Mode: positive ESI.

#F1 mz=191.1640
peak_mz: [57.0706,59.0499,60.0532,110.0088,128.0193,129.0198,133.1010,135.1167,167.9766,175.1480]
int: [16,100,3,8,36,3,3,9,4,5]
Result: C10H23O3+; most likely C10H22O3 as [M+H]+. No structure assigned. Likely class: Organooxygen compounds. Observed at 3.6 min.
Peak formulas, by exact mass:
m/z 57.0706 C4H9+
m/z 59.0499 C3H7O+
Structure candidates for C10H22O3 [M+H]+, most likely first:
27% 1-(1-butoxypropan-2-yloxy)propan-2-ol, CCCCOCC(C)OCC(C)O
5% 2-(2-butoxypropoxy)propan-1-ol, CCCCOC(C)COC(C)CO
3% 3-(3-butoxypropoxy)propan-1-ol, CCCCOCCCOCCCO (in silico)
3% 1-(2-butoxypropoxy)propan-2-ol, CCCCOC(C)COCC(C)O
62% not listed

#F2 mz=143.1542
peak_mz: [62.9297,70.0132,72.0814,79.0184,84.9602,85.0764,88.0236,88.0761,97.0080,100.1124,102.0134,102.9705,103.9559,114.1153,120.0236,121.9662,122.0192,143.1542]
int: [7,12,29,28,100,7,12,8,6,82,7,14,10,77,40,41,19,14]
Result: C8H19N2+; most likely C8H18N2 as [M+H]+. No structure assigned. Some main peaks are unassigned, so the spectrum may be mixed. Observed at 3.6 min.

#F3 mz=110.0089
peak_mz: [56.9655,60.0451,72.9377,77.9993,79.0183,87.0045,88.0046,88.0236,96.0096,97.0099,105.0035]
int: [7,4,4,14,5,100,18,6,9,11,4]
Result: Reads as magnesium adduct ion (MgC3H4NO2+). Observed at 3.7 min.

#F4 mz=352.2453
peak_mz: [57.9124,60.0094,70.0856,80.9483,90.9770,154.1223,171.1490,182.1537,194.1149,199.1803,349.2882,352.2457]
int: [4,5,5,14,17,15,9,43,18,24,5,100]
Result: Best ion formula, uncertain: C18H35NNaO4+. This ion alone may not settle the call. Observed at 3.7 min.

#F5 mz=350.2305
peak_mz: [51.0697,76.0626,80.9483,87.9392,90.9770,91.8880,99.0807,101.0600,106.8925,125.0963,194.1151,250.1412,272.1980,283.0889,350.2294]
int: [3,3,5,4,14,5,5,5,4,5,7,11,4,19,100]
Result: Best ion formula, uncertain: C18H33NNaO4+. A better scan would help confirm this. Observed at 3.7 min.

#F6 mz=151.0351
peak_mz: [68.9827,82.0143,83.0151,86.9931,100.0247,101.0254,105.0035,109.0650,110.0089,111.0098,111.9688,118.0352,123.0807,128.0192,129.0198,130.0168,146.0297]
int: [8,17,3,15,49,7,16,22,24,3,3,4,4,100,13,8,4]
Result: Reads as magnesium adduct ion (MgC5H7N2O2+). Observed at 3.7 min.

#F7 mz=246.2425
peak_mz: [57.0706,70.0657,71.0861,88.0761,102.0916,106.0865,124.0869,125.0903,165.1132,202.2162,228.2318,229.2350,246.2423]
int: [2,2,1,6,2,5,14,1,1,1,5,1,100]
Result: The ion is C14H32NO2+. Likely class: Fatty Acyls. Observed at 3.7 min.
Peak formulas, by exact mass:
m/z 57.0706 C4H9+
m/z 71.0861 C5H11+
m/z 202.2162 C12H28NO+ (C2H4O lost)
m/z 228.2318 C14H30NO+ (H2O lost)
m/z 246.2423 C14H32NO2+ (precursor)

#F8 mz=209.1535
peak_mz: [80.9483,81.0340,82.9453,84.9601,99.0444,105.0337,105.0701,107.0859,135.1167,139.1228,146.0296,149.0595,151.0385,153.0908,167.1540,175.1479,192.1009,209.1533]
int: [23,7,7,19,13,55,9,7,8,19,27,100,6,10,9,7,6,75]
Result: Best ion formula, uncertain: C13H21O2+. Some main peaks are unassigned, so the spectrum may be mixed. Observed at 3.7 min.

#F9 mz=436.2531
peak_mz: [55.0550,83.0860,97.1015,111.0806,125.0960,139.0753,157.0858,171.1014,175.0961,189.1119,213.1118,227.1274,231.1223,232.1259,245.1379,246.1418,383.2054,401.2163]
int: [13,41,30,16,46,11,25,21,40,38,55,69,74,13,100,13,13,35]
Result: Best ion formula, uncertain: C20H38NO9+. Observed at 3.8 min.
Peak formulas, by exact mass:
m/z 55.0550 C4H7+
m/z 83.0860 C6H11+
m/z 97.1015 C7H13+
m/z 111.0806 C7H11O+
m/z 125.0960 C8H13O+
m/z 139.0753 C8H11O2+
m/z 157.0858 C8H13O3+
m/z 171.1014 C9H15O3+
m/z 175.0961 C8H15O4+
m/z 189.1119 C9H17O4+
m/z 213.1118 C11H17O4+
m/z 227.1274 C12H19O4+
m/z 231.1223 C11H19O5+
m/z 245.1379 C12H21O5+

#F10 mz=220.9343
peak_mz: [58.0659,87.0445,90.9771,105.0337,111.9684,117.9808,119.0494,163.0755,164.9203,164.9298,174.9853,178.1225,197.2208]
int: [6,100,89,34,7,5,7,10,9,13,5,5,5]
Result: Likely inorganic or metal-containing ion. A better scan would help confirm this. Observed at 3.8 min.

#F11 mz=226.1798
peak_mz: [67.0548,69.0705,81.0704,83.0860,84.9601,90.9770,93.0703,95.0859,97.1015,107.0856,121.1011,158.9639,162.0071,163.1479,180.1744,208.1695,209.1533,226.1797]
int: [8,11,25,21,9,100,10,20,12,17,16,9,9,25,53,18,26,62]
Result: Best ion formula, uncertain: C13H24NO2+. Observed at 3.8 min.
Peak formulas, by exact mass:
m/z 67.0548 C5H7+
m/z 69.0705 C5H9+
m/z 81.0704 C6H9+
m/z 83.0860 C6H11+
m/z 93.0703 C7H9+
m/z 95.0859 C7H11+
m/z 97.1015 C7H13+
m/z 107.0856 C8H11+
m/z 121.1011 C9H13+
m/z 163.1479 C12H19+ (CH5NO2 lost)
m/z 180.1744 C12H22N+ (CH2O2 lost)
m/z 208.1695 C13H22NO+ (H2O lost)
m/z 209.1533 C13H21O2+ (NH3 lost)
m/z 226.1797 C13H24NO2+ (precursor)

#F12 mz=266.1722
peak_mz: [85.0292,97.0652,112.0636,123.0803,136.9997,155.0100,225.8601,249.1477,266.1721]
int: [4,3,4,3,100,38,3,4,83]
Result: The ion is C13H25NNaO3+. This ion alone may not settle the call. Observed at 3.8 min.

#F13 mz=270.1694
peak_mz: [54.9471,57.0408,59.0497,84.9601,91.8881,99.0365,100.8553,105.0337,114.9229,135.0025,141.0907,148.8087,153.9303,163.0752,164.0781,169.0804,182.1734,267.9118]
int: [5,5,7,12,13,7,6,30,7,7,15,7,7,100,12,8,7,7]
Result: Best ion formula, uncertain: C14H24NO4+. A better scan would help confirm this. Some main peaks are unassigned, so the spectrum may be mixed. Observed at 3.8 min.

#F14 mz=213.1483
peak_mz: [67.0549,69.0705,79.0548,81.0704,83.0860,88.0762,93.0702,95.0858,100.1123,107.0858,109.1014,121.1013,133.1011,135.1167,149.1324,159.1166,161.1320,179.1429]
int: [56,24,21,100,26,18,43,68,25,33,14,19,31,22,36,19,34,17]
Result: C12H21O3+; most likely C12H20O3 as [M+H]+. No structure assigned. Observed at 3.9 min.
Peak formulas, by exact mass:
m/z 67.0549 C5H7+
m/z 69.0705 C5H9+
m/z 79.0548 C6H7+
m/z 81.0704 C6H9+
m/z 83.0860 C6H11+
m/z 93.0702 C7H9+
m/z 95.0858 C7H11+
m/z 107.0858 C8H11+
m/z 109.1014 C8H13+
m/z 121.1013 C9H13+ (C3H8O3 lost)
m/z 133.1011 C10H13+ (C2H8O3 lost)
m/z 135.1167 C10H15+ (C2H6O3 lost)
m/z 149.1324 C11H17+ (CH2O2 + H2O lost)
m/z 159.1166 C12H15+ (3 H2O lost)

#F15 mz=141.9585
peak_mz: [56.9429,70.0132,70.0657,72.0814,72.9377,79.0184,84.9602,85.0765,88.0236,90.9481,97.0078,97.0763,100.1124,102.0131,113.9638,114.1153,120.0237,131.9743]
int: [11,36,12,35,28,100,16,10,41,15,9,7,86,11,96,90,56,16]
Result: Reads as iron adduct ion (FeC3H4NO2+). A better scan would help confirm this. Observed at 3.9 min.

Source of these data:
Source: Homo sapiens
Instrument: Q Exactive
Study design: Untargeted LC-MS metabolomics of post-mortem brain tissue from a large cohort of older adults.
Material: brain tissue
Dataset: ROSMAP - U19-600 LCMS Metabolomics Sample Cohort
